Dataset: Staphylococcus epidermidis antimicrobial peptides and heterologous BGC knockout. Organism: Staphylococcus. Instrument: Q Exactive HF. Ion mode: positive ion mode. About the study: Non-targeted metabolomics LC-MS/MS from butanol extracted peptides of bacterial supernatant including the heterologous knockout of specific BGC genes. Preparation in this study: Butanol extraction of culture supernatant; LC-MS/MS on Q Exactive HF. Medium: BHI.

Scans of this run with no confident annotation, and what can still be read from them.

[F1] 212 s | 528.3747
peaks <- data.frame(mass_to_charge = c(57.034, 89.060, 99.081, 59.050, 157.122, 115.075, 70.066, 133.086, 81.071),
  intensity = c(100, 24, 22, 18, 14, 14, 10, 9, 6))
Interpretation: Ion C25H54NO10+, likely [M+NH4]+ of C25H50O10; structure open. Class: Organooxygen compounds. Confidence 0.88.
Possible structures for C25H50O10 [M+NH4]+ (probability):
  18% C=CCOCC(C)OCC(C)OCC(C)OCC(C)OCCOCCOCCOCCOCCO (in silico)
  82% not listed
Annotated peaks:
  157.122 = C9H17O2+
  133.086 = C6H13O3+
  115.075 = C6H11O2+
  99.081 = C6H11O+
  89.060 = C4H9O2+
  81.071 = C6H9+
  59.050 = C3H7O+
  57.034 = C3H5O+

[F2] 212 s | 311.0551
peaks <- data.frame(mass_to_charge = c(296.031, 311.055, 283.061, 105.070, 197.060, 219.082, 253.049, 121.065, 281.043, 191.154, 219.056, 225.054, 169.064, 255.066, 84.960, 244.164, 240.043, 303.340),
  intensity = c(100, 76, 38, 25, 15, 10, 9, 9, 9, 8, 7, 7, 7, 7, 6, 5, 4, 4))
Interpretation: Ion C17H11O6+, likely [M+H]+ of C17H10O6; structure open. Confidence 0.83.
Possible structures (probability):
  37% COc1ccc2c(c1)oc(=O)c1c2oc2ccc3c(c21)OCO3 as [M+H]+
  11% COc1ccc2c(c1)oc1c3cc4c(cc3oc(=O)c21)OCO4 as [M+H]+
  11% Boeravinone O, COc1cc(O)c2c(=O)c3c(oc2c1)C(O)Oc1c(O)cccc1-3 as [M+H-H2O]+
  7% COc1cc2oc3c(c(=O)c2c(O)c1O)-c1ccccc1OC3O as [M+H-H2O]+
  34% not listed
Annotated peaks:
  311.055 = precursor
  283.061 = C16H11O5+ (loss of CO)
  255.066 = C15H11O4+ (loss of C2O2)
  197.060 = C13H9O2+

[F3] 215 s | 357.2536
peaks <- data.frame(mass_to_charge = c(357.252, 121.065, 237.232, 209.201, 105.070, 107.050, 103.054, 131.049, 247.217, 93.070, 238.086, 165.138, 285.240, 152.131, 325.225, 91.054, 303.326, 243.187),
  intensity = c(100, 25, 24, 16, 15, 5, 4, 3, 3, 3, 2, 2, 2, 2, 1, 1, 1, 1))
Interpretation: By mass alone: 121.065 C8H9O+, 107.050 C7H7O+, 105.070 C8H9+, 103.054 C8H7+, 93.070 C7H9+, 91.054 C7H7+.
